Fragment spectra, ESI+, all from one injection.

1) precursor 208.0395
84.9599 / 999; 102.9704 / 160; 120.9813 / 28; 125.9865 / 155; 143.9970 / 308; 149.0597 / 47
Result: Likely calcium adduct ion: CaC7H10N3O2+. (p = 0.80). RT 3.5 min.

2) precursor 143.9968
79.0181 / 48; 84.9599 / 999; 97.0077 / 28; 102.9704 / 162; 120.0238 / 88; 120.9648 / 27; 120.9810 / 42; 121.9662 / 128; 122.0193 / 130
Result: Reads as inorganic or metal-containing ion. (p = 0.80). RT 3.5 min.

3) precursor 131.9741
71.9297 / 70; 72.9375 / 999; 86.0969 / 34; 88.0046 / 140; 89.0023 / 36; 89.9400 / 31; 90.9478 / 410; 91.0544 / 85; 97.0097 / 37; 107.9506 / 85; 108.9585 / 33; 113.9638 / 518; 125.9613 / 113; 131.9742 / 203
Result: Reads as inorganic or metal-containing ion. (p = 0.80). RT 3.5 min.

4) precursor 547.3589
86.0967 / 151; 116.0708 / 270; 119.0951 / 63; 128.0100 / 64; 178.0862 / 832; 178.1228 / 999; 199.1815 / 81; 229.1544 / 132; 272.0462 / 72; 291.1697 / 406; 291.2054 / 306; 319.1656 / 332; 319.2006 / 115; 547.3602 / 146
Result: By mass alone: 116.0708 C5H10NO2+, 86.0967 C5H12N+. Often a marker: 86.0967 (leucine or isoleucine immonium); isomers are possible. RT 3.6 min.

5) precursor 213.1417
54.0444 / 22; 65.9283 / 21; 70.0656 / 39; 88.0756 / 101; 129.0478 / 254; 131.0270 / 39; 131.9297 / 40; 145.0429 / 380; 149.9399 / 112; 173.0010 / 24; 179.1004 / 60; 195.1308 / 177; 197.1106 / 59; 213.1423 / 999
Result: Mass differences fit H2O to 195.1308. By mass alone: 70.0656 C4H8N+. RT 3.6 min.

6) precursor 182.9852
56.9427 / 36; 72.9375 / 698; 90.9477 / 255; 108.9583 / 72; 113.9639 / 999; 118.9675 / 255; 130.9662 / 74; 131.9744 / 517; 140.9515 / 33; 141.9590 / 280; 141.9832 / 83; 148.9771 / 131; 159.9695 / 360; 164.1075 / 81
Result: Reads as inorganic or metal-containing ion. (p = 0.80). RT 3.6 min.

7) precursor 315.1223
105.0700 / 31; 107.0492 / 153 = C7H7O+; 121.0649 / 24; 123.0443 / 146 = C7H7O2+ (loss of C11H12O3); 133.0649 / 999 = C9H9O+ (loss of C9H10O4); 134.0682 / 33; 145.0649 / 49 = C10H9O+ (loss of C8H10O4); 149.0596 / 46 = C9H9O2+ (loss of C9H10O3); 165.0549 / 94 = C9H9O3+ (loss of C9H10O2); 261.0909 / 41 = C18H13O2+ (loss of 3 H2O); 279.1015 / 106 = C18H15O3+ (loss of 2 H2O); 297.1122 / 189 = C18H17O4+ (loss of H2O); 315.1232 / 32 = precursor
Result: Tentatively 6-Hydroxyenterolactone, O=C1OCC(Cc2cccc(O)c2)C1Cc1cc(O)ccc1O or a related isomer (C18H18O5, [M+H]+). (p = 0.52). RT 3.6 min.
Possible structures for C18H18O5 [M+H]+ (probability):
0.26 5-Hydroxyenterolactone, O=C1OCC(Cc2cccc(O)c2)C1Cc1cc(O)cc(O)c1
0.10 4'-Hydroxyenterolactone, O=C1OCC(Cc2ccc(O)c(O)c2)C1Cc1cccc(O)c1
0.08 4-Hydroxyenterolactone, O=C1OCC(Cc2cccc(O)c2)C1Cc1ccc(O)c(O)c1
0.04 6'-Hydroxyenterolactone, O=C1OCC(Cc2cc(O)ccc2O)C1Cc1cccc(O)c1
0.04 6-Hydroxyenterolactone, O=C1OCC(Cc2cccc(O)c2)C1Cc1cc(O)ccc1O
0.48 none of these

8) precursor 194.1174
58.0657 / 163 = C3H8N+ (loss of C8H8O2); 71.9523 / 95; 107.0492 / 17; 111.9683 / 76; 112.9784 / 45; 129.9792 / 37; 130.9892 / 55; 135.0442 / 571 = C8H7O2+ (loss of C3H9N); 136.0471 / 19; 148.9771 / 12; 194.1178 / 999 = precursor
Result: Likely formula C11H16NO2 ([M]+, ion C11H16NO2+). (p = 0.81). RT 3.6 min.
Possible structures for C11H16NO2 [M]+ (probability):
0.48 (4-carboxyphenyl)methyl-trimethylazanium, C[N+](C)(C)Cc1ccc(C(=O)O)cc1
0.03 (3-carboxyphenyl)methyl-trimethylazanium, C[N+](C)(C)Cc1cccc(C(=O)O)c1
0.49 none of these

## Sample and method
Organism or sample type: Rattus norvegicus
Instrument: Q Exactive
Preparation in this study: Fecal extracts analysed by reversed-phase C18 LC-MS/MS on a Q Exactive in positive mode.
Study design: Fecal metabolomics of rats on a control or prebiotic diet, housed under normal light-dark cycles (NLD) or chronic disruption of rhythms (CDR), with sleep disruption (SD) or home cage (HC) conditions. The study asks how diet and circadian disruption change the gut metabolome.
Treatment: prebiotic diet
Material: feces
Title: ONR Primary - Rat - fecal
